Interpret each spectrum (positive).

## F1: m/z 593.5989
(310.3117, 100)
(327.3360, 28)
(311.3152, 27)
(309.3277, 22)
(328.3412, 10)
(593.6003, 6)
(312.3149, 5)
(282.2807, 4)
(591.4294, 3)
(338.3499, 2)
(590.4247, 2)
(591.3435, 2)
Likely CCCCCCCCCCCCCCCCCC(=O)NCCNC(=O)CCCCCCCCCCCCCCCCC or a close isomer (C38H76N2O2, [M+H]+). Likely class: Fatty Acyls. Estimated probability 0.75. Retention time: 715 s.
Fragment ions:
- 309.3277 C20H41N2+
- 310.3117 C20H40NO+
- 593.6003 precursor
Candidates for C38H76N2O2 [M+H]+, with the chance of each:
- CCCCCCCCCCCCCCCCCC(=O)NCCNC(=O)CCCCCCCCCCCCCCCCC: 0.75
- something else: 0.25

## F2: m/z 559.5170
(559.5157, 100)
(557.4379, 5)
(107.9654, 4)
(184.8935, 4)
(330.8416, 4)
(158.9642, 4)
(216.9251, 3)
Likely inorganic or metal-containing ion. Estimated probability 0.80. Retention time: 721 s.

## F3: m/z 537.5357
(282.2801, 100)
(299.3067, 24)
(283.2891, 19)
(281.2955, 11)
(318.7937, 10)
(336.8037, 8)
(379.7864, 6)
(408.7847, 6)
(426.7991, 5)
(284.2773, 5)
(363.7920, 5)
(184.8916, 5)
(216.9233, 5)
[M+H]+ of C34H68N2O2; a weak lead is N-[2-(hexadecanoylamino)ethyl]hexadecanamide, CCCCCCCCCCCCCCCC(=O)NCCNC(=O)CCCCCCCCCCCCCCC or something close to it. Likely class: Fatty Acyls. This scan alone may not settle the call. Estimated probability 0.68. Retention time: 723 s.
Fragment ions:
- 281.2955 C18H37N2+
- 282.2801 C18H36NO+
- 299.3067 C18H39N2O+
Candidates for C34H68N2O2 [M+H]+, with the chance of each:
- N-[2-(hexadecanoylamino)ethyl]hexadecanamide, CCCCCCCCCCCCCCCC(=O)NCCNC(=O)CCCCCCCCCCCCCCC: 0.68
- something else: 0.32

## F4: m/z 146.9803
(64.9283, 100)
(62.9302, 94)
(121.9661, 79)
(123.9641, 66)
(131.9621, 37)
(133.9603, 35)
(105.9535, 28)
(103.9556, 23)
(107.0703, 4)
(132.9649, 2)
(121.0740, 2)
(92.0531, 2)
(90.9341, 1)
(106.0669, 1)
Likely inorganic or metal-containing ion. Estimated probability 0.80. Retention time: 728 s.

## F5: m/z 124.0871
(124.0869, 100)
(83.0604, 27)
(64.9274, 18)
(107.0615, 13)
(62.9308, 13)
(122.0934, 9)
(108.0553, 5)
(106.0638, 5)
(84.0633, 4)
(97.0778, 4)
Ion formula C6H10N3+; adduct and structure open. This scan alone may not settle the call. Retention time: 728 s.

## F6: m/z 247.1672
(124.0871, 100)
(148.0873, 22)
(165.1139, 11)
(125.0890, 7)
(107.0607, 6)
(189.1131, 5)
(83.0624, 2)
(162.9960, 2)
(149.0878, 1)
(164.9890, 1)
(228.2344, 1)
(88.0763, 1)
Tentative composition C12H19N6+. Estimated probability 0.74. Retention time: 729 s.
Fragment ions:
- 107.0607 C6H7N2+
- 124.0871 C6H10N3+
- 148.0873 C8H10N3+
- 165.1139 C8H13N4+
- 189.1131 C10H13N4+

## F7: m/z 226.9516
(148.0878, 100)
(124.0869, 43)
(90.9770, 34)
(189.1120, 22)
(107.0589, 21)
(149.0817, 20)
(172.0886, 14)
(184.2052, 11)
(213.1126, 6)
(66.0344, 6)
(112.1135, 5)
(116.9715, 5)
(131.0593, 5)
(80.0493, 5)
Likely inorganic or metal-containing ion. This scan alone may not settle the call. Estimated probability 0.78. Retention time: 730 s.

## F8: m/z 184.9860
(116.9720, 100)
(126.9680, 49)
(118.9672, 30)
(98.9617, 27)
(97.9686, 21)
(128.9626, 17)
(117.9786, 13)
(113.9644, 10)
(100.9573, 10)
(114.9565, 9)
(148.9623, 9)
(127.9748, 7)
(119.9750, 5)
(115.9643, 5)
Likely inorganic or metal-containing ion. Estimated probability 0.80. Retention time: 735 s.

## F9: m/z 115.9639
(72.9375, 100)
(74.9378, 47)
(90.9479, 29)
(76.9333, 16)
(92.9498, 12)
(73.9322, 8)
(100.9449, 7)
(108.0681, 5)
Likely inorganic or metal-containing ion. Estimated probability 0.80. Retention time: 735 s.

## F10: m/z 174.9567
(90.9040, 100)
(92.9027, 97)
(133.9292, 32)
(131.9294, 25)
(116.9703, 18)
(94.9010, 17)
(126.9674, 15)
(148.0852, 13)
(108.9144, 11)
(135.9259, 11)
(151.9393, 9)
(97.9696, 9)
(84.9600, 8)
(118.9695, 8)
Likely inorganic or metal-containing ion. Estimated probability 0.80. Retention time: 735 s.

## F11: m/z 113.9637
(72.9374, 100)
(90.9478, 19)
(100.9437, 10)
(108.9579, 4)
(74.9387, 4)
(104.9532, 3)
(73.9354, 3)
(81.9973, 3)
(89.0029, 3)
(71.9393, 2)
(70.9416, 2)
Likely inorganic or metal-containing ion. Estimated probability 0.80. Retention time: 737 s.

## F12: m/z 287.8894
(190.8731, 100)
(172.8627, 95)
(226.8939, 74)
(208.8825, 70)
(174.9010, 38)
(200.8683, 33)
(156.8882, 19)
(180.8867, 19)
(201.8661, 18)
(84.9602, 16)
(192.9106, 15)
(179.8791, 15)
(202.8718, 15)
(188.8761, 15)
Likely inorganic or metal-containing ion. Estimated probability 0.80. Retention time: 737 s.

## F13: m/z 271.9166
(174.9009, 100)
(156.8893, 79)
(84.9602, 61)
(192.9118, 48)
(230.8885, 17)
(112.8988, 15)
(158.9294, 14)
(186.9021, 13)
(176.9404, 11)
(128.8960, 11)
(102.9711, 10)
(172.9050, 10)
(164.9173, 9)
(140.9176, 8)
Likely inorganic or metal-containing ion. Estimated probability 0.80. Retention time: 740 s.

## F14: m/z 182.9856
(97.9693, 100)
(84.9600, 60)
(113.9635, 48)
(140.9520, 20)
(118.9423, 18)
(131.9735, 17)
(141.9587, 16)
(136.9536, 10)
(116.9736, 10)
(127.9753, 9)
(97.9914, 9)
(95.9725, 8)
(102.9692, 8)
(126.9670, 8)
Likely inorganic or metal-containing ion. Estimated probability 0.80. Retention time: 744 s.

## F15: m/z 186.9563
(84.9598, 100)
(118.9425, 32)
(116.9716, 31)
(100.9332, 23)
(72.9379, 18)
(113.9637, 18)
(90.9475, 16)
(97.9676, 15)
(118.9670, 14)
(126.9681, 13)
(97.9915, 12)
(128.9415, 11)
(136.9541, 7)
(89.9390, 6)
Likely inorganic or metal-containing ion. Estimated probability 0.80. Retention time: 744 s.

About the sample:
Organism or sample type: Acinonyx jubatus
Instrument: maXis
Sample metadata: treatment: diet transition phase 3; material: feces; method: C18 UHPLC, maXis Q-TOF, positive mode; extract: 50% methanol
Project: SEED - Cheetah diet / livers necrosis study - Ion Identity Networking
